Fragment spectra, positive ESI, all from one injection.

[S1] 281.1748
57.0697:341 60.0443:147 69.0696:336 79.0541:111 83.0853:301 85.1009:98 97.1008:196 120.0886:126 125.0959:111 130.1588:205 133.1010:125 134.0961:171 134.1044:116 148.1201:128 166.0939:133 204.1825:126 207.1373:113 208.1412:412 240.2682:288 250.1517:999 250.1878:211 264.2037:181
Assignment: Best ion formula, uncertain: C16H25O4+. Much of the strong signal is not assigned to this ion. Elutes at 10.3 min.

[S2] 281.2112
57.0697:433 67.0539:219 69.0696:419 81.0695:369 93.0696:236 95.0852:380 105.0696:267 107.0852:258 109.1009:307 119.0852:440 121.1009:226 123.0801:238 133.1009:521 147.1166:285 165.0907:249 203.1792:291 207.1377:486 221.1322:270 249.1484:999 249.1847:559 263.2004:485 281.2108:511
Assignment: Composition C17H29O3+; not identified further. Estimated probability 0.99. Elutes at 10.3 min.
Peak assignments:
  m/z 281.2108 C17H29O3+ (precursor)
  m/z 263.2004 C17H27O2+ (H2O lost)
  m/z 249.1847 C16H25O2+ (CH4O lost)
  m/z 207.1377 C13H19O2+ (C4H10O lost)
  m/z 203.1792 C15H23+ (C2H6O3 lost)
  m/z 165.0907 C10H13O2+
  m/z 147.1166 C11H15+
  m/z 133.1009 C10H13+
  m/z 123.0801 C8H11O+
  m/z 121.1009 C9H13+
  m/z 119.0852 C9H11+
  m/z 109.1009 C8H13+
  m/z 107.0852 C8H11+
  m/z 105.0696 C8H9+
  m/z 95.0852 C7H11+
  m/z 93.0696 C7H9+
  m/z 81.0695 C6H9+
  m/z 69.0696 C5H9+
  m/z 67.0539 C5H7+
  m/z 57.0697 C4H9+

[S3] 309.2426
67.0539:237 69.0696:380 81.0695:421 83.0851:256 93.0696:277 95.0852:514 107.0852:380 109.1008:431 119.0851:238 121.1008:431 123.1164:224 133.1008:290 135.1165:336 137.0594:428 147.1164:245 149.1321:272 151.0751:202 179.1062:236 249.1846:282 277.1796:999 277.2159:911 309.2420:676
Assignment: Composition C19H33O3+; not identified further. Estimated probability 1.00. Elutes at 10.4 min.
Peak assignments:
  m/z 309.2420 C19H33O3+ (precursor)
  m/z 277.2159 C18H29O2+ (CH4O lost)
  m/z 249.1846 C16H25O2+ (C3H8O lost)
  m/z 179.1062 C11H15O2+
  m/z 151.0751 C9H11O2+
  m/z 149.1321 C11H17+
  m/z 147.1164 C11H15+
  m/z 137.0594 C8H9O2+
  m/z 135.1165 C10H15+
  m/z 133.1008 C10H13+
  m/z 123.1164 C9H15+
  m/z 121.1008 C9H13+
  m/z 119.0851 C9H11+
  m/z 109.1008 C8H13+
  m/z 107.0852 C8H11+
  m/z 95.0852 C7H11+
  m/z 93.0696 C7H9+
  m/z 83.0851 C6H11+
  m/z 81.0695 C6H9+
  m/z 69.0696 C5H9+
  m/z 67.0539 C5H7+

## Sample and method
Instrument: Orbitrap Fusion Lumos
This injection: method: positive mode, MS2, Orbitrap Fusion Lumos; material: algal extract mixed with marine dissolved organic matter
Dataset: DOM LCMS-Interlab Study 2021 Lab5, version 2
